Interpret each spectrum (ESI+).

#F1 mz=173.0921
70.0654 = 318 <C4H8N+>; 110.0713 = 31; 114.0550 = 53 <C5H8NO2+>; 116.0706 = 1000 <C5H10NO2+>; 117.0739 = 23; 127.0866 = 71 <C6H11N2O+>; 128.9508 = 21; 146.9614 = 20; 149.9404 = 38; 173.0921 = 204 <C7H13N2O3+ precursor>
Likely Glycyl-L-proline, NCC(=O)N1CCCC1C(=O)O or a close isomer (C7H12N2O3, [M+H]+). Likely class: Carboxylic acids and derivatives. RT = 0.3 min.
Possible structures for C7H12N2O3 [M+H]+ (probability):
  Glycyl-L-proline, NCC(=O)N1CCCC1C(=O)O: 89%
  none of these: 11%

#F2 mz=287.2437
72.0811 = 22; 100.0757 = 1000 <C5H10NO+>; 171.1492 = 931 <C9H19N2O+>; 172.1529 = 32; 269.2335 = 47 <C14H29N4O+>; 287.2437 = 215 <C14H31N4O2+ precursor>
Likely N1,N12-Diacetylspermine, CC(=O)NCCCNCCCCNCCCNC(C)=O (C14H30N4O2, [M+H]+). Likely class: Carboximidic acids and derivatives. RT = 0.3 min.
Possible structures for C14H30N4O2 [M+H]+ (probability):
  N1,N12-Diacetylspermine, CC(=O)NCCCNCCCCNCCCNC(C)=O: 73%
  none of these: 27%

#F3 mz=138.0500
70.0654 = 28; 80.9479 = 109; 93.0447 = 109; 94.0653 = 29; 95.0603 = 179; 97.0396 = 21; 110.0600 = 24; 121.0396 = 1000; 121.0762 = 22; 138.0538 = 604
No confident formula. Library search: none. RT = 0.3 min

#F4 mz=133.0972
70.0654 = 1000 <C4H8N+>; 71.0687 = 24; 74.0239 = 39; 88.0394 = 30; 90.0550 = 161 <C3H8NO2+>; 115.0868 = 77 <C5H11N2O+>; 116.0706 = 467 <C5H10NO2+>; 133.0969 = 21 <C5H13N2O2+ precursor>
Likely Ornithine, NCCCC(N)C(=O)O (C5H12N2O2, [M+H]+). Likely class: Carboxylic acids and derivatives. RT = 0.2 min.
Possible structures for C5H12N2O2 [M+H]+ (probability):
  Ornithine, NCCCC(N)C(=O)O: 82%
  none of these: 18%

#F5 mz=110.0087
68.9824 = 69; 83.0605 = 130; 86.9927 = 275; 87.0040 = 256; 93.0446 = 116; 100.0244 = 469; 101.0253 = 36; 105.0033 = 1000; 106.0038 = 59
Probably not a sample metabolite as such: magnesium adduct ion, MgC3H4NO2+. RT = 0.2 min

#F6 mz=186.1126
65.0607 = 31; 70.0654 = 1000 <C4H8N+>; 71.0687 = 59; 84.0445 = 55 <C4H6NO+>; 84.0809 = 51 <C5H10N+>; 97.0760 = 25; 112.0869 = 173; 116.0706 = 442 <C5H10NO2+>; 117.0742 = 21; 124.0870 = 27; 125.0710 = 28; 126.0913 = 24; 128.0705 = 54 <C6H10NO2+>; 129.1022 = 60; 149.0713 = 28; 151.1230 = 25; 157.1083 = 21; 167.0816 = 35; 167.1180 = 38; 168.1019 = 52 <C9H14NO2+>; 169.0358 = 20; 186.1123 = 228 <C9H16NO3+ precursor>
Ion C9H16NO3+, likely [M+H]+ of C9H15NO3; structure open. Likely class: Carboxylic acids and derivatives. RT = 0.3 min.
Possible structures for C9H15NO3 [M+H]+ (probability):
  1-(2-methylpropanoyl)pyrrolidine-2-carboxylic acid, CC(C)C(=O)N1CCCC1C(=O)O: 19%
  2-(butanoylamino)pent-4-enoic acid, C=CCC(NC(=O)CCC)C(=O)O: 3%
  none of these: 78%

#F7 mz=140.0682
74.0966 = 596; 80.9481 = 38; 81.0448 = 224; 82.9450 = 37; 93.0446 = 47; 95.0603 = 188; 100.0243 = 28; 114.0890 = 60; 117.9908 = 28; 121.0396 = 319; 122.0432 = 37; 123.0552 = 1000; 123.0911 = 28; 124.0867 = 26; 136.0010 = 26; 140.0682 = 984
Low-mass fragments fit 95.0603 C5H7N2+, 81.0448 C4H5N2+. No confident formula. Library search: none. RT = 0.3 min

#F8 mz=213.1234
70.0654 = 1000 <C4H8N+>; 110.0713 = 23; 116.0706 = 277 <C5H10NO2+>; 213.1234 = 347 <C10H17N2O3+ precursor>
Likely Pro-Pro, O=C(O)C1CCCN1C(=O)C1CCCN1 or a close isomer (C10H16N2O3, [M+H]+). Likely class: Carboxylic acids and derivatives. RT = 0.3 min.
Possible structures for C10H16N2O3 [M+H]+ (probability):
  Pro-Pro, O=C(O)C1CCCN1C(=O)C1CCCN1: 74%
  none of these: 26%

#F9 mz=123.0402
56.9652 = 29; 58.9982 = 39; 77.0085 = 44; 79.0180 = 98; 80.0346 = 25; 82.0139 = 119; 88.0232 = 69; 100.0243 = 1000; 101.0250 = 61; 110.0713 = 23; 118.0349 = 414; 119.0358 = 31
Probably not a sample metabolite as such: magnesium adduct ion, MgC4H7N2O+. RT = 0.2 min

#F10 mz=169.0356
55.0296 = 9; 69.0451 = 16 <C3H5N2+>; 70.0403 = 17; 70.0654 = 9; 89.0597 = 5; 96.0444 = 6; 98.0349 = 34 <C3H4N3O+>; 99.0188 = 21 <C3H3N2O2+>; 109.0760 = 8; 123.0915 = 16; 126.0298 = 199 <C4H4N3O2+>; 138.0546 = 6; 141.0407 = 234 <C4H5N4O2+>; 144.0403 = 15; 144.9976 = 8; 150.0548 = 12; 151.0865 = 80; 152.0091 = 67; 152.0695 = 5; 169.0357 = 1000 <C5H5N4O3+ precursor>
Likely Uric acid, O=c1[nH]c(=O)c2[nH]c(O)nc2[nH]1 (C5H4N4O3, [M+H]+). Likely class: Imidazopyrimidines. RT = 0.4 min.
Possible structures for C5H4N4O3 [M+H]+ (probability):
  Uric acid, O=c1[nH]c(=O)c2[nH]c(O)nc2[nH]1: 87%
  2,4-dihydro-1H-pyrazolo[4,3-d]pyrimidine-3,5,7-trione, O=c1[nH]c(=O)c2[nH][nH]c(=O)c2[nH]1: 4%
  none of these: 9%

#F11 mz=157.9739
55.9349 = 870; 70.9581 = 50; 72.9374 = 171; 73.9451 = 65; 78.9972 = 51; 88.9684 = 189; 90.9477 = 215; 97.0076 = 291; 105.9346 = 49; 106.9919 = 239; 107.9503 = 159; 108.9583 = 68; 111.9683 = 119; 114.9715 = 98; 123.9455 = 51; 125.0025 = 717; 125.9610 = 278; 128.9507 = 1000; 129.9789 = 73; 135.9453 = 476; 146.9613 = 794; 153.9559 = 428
Likely inorganic or metal-containing ion. RT = 0.2 min

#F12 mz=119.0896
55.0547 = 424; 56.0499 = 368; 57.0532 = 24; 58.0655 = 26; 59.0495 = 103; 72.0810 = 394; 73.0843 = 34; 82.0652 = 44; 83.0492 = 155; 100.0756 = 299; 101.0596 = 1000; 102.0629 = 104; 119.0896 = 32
No confident formula. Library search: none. RT = 0.3 min

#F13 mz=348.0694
70.0654 = 1000 <C4H8N+>; 71.0688 = 54; 72.0811 = 50 <C4H10N+>; 84.0446 = 55 <C4H6NO+>; 84.0808 = 82 <C5H10N+>; 116.0707 = 43 <C5H10NO2+>; 118.0864 = 49 <C5H12NO2+>; 129.1023 = 210; 130.0865 = 35; 141.1025 = 68; 147.0763 = 61; 169.0972 = 39; 173.1288 = 48; 180.9041 = 46; 186.1239 = 59; 203.1029 = 231; 213.1227 = 43; 244.1283 = 131; 268.8903 = 66; 299.1707 = 54; 330.0597 = 40; 348.0666 = 151 <C11H19KNO9+ precursor>
Ion C11H19KNO9+, likely [M+K]+ of C11H19NO9; structure open. This ion alone may not settle the call. RT = 0.3 min

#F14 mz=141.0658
74.0966 = 25; 81.0448 = 238 <C4H5N2+>; 95.0603 = 132 <C5H7N2+>; 123.0551 = 1000 <C6H7N2O+>; 124.0589 = 39; 124.0868 = 21; 141.0656 = 230 <C6H9N2O2+ precursor>
[M+H]+ of C6H8N2O2; best candidate, uncertain: imidazole propionate, O=C(O)CCc1c[nH]cn1. Likely class: Azoles. RT = 0.3 min.
Possible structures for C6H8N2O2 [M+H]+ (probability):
  imidazole propionate, O=C(O)CCc1c[nH]cn1: 53%
  2-(1,2-dihydropyrazin-2-yl)acetic acid, O=C(O)CC1C=NC=CN1: 5%
  none of these: 42%

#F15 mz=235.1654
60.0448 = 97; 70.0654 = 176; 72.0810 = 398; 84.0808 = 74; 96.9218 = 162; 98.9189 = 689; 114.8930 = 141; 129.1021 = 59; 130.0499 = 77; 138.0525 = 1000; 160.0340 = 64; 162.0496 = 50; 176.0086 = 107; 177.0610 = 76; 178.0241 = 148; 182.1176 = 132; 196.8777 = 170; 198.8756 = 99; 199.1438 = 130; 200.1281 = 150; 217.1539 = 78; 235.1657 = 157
Ion formula probably C10H23N2O4+. Some main peaks are unassigned, so the spectrum may be mixed. RT = 0.3 min

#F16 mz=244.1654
70.0654 = 314 <C4H8N+>; 83.0605 = 75 <C4H7N2+>; 84.0445 = 92 <C4H6NO+>; 84.0809 = 1000 <C5H10N+>; 85.0841 = 22; 101.1074 = 124 <C5H13N2+>; 112.8957 = 81; 116.0706 = 264 <C5H10NO2+>; 129.0659 = 30; 129.1022 = 152 <C6H13N2O+>; 130.0498 = 38; 130.0864 = 33; 147.0764 = 83 <C5H11N2O3+>; 147.1128 = 95 <C6H15N2O2+>; 181.0972 = 29; 209.0925 = 28; 209.1285 = 52 <C11H17N2O2+>; 226.1191 = 186; 226.1539 = 61; 227.1029 = 164; 227.1386 = 60 <C11H19N2O3+>; 244.1660 = 231 <C11H22N3O3+ precursor>
[M+H]+ of C11H21N3O3; a weak lead is Lysylproline, NCCCCC(N)C(=O)N1CCCC1C(=O)O or something close to it. Likely class: Carboxylic acids and derivatives. RT = 0.3 min.
Possible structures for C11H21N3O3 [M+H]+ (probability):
  Lysylproline, NCCCCC(N)C(=O)N1CCCC1C(=O)O: 67%
  none of these: 33%

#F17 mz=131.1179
60.0448 = 25; 70.0654 = 32; 72.0447 = 125 <C3H6NO+>; 72.0811 = 465 <C4H10N+>; 84.0445 = 339; 84.0809 = 273 <C5H10N+>; 85.0285 = 21; 85.0478 = 30; 85.0842 = 35; 86.0601 = 26; 86.0965 = 330 <C5H12N+>; 90.0550 = 340; 98.9842 = 62; 114.0914 = 1000 <C6H12NO+>; 115.0947 = 32; 131.1179 = 129 <C6H15N2O+ precursor>
[M+H]+ of C6H14N2O; best candidate, uncertain: N-acetylputrescine, CC(=O)NCCCCN. RT = 0.3 min.
Possible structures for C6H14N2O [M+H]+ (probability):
  N-acetylputrescine, CC(=O)NCCCCN: 61%
  none of these: 39%

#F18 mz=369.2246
70.0654 = 580 <C4H8N+>; 98.0600 = 80 <C5H8NO+>; 112.0869 = 298 <C5H10N3+>; 116.0706 = 125 <C5H10NO2+>; 126.0549 = 61 <C6H8NO2+>; 140.0818 = 53 <C6H10N3O+>; 157.1085 = 312 <C6H13N4O+>; 167.1180 = 36 <C9H15N2O+>; 175.1189 = 40 <C6H15N4O2+>; 194.1288 = 34 <C10H16N3O+>; 195.1129 = 130 <C10H15N2O2+>; 209.1398 = 67 <C10H17N4O+>; 213.1234 = 432 <C10H17N2O3+>; 237.1349 = 66 <C11H17N4O2+>; 254.1610 = 235 <C11H20N5O2+>; 255.1434 = 46; 272.1715 = 72 <C11H22N5O3+>; 310.1754 = 46 <C15H24N3O4+>; 333.2033 = 50 <C16H25N6O2+>; 351.2139 = 93 <C16H27N6O3+>; 352.1976 = 110 <C16H26N5O4+>; 369.2247 = 1000 <C16H29N6O4+ precursor>
Likely H-arg-pro-pro-oh sulfate salt, NC(N)=NCCCC(N)C(=O)N1CCCC1C(=O)N1CCCC1C(=O)O or a close isomer (C16H28N6O4, [M+H]+). Likely class: Polypeptides. RT = 0.3 min.
Possible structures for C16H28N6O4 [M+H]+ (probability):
  H-arg-pro-pro-oh sulfate salt, NC(N)=NCCCC(N)C(=O)N1CCCC1C(=O)N1CCCC1C(=O)O: 76%
  none of these: 24%

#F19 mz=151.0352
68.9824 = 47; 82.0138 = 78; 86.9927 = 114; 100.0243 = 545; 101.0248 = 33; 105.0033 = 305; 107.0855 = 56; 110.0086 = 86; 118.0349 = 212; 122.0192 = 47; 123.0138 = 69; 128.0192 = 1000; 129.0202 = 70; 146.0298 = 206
Probably not a sample metabolite as such: magnesium adduct ion, MgC5H7N2O2+. RT = 0.2 min

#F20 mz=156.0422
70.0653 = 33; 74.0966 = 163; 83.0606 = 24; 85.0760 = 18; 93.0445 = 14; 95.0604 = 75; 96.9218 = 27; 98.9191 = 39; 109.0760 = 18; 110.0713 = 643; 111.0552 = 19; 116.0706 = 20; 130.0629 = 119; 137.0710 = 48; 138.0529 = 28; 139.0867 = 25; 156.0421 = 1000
No confident formula. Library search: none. RT = 0.3 min

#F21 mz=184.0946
70.0654 = 1000 <C4H8N+>; 72.0810 = 272 <C4H10N+>; 84.0808 = 374 <C5H10N+>; 107.0602 = 149; 110.0712 = 166; 112.0870 = 115; 116.0706 = 242 <C5H10NO2+>; 120.0526 = 94; 122.0711 = 96; 124.0474 = 120; 125.0208 = 508 <C4H6NaO3+>; 125.0709 = 268; 127.1229 = 207; 137.0794 = 330; 142.9480 = 125; 149.0703 = 206; 166.0592 = 158; 167.0812 = 243; 167.0932 = 95; 167.1170 = 169; 178.0612 = 112; 184.0954 = 221 <C7H15NNaO3+ precursor>
[M+Na]+ of C7H15NO3; best candidate, uncertain: Carnitine, C[N+](C)(C)CC(O)CC(=O)O. This scan alone may not settle the call. RT = 0.3 min.
Possible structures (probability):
  Carnitine, C[N+](C)(C)CC(O)CC(=O)O as [M+Na]+: 62%
  C[N+](C)(C)C(CO)CC(=O)[O-] as [M+Na]+ (in silico): 3%
  none of these: 35%

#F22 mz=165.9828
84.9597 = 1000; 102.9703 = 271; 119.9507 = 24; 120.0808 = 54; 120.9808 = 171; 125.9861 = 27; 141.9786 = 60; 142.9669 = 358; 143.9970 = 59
Likely inorganic or metal-containing ion. RT = 0.2 min

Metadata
Sample origin: Homo sapiens
Acquired on: Q Exactive
Study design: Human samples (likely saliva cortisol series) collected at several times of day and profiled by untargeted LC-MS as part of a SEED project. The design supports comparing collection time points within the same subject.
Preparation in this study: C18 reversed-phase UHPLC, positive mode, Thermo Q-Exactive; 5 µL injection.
Time: 19:00
Method: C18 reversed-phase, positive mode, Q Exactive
Title: SEED - - part 1 Jan 2018
MassIVE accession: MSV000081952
